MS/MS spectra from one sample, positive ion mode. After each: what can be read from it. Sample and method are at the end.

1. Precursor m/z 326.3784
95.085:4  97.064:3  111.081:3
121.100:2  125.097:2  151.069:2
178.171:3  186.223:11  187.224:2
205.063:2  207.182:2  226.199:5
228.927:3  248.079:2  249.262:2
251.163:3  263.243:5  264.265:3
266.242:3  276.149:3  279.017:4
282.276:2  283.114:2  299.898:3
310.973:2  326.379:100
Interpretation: Best ion formula, uncertain: C22H48N+. A better scan would help confirm this. tR 8.8 min.

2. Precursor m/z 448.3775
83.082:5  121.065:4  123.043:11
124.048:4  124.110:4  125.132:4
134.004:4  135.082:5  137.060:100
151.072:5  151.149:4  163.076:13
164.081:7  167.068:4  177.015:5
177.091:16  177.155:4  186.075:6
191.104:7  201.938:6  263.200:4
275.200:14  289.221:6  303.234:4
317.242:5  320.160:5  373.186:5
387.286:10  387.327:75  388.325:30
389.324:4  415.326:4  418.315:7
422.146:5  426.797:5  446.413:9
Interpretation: Best ion formula, uncertain: C28H50NO3+. tR 8.8 min.
Peaks: 121.065 C8H9O+ | 123.043 C7H7O2+ | 137.060 C8H9O2+ | 177.091 C11H13O2+ | 275.200 C18H27O2+ (loss of C10H23NO)

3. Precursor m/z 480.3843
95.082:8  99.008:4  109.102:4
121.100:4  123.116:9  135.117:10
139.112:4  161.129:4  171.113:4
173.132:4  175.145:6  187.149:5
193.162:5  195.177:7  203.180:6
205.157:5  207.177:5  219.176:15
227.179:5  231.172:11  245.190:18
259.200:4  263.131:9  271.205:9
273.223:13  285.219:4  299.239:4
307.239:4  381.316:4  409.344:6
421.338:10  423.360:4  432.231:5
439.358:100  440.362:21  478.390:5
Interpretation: Best ion formula, uncertain: C32H50NO2+. Another ion of the same compound would help confirm this. tR 8.8 min.
Peaks: 123.116 C9H15+ | 135.117 C10H15+ | 203.180 C15H23+ | 227.179 C17H23+ | 245.190 C17H25O+ | 271.205 C19H27O+ | 423.360 C30H47O+ (loss of C2H3NO) | 439.358 C30H47O2+ (loss of C2H3N)

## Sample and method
Species: Mus musculus
Mass spectrometer: Bruker impact HD (Q-TOF)
This injection: time: embryonic day 15.5
Project: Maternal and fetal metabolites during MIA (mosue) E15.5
Tags: pregnancy, microbiome, fetomaternal, E15.5
MassIVE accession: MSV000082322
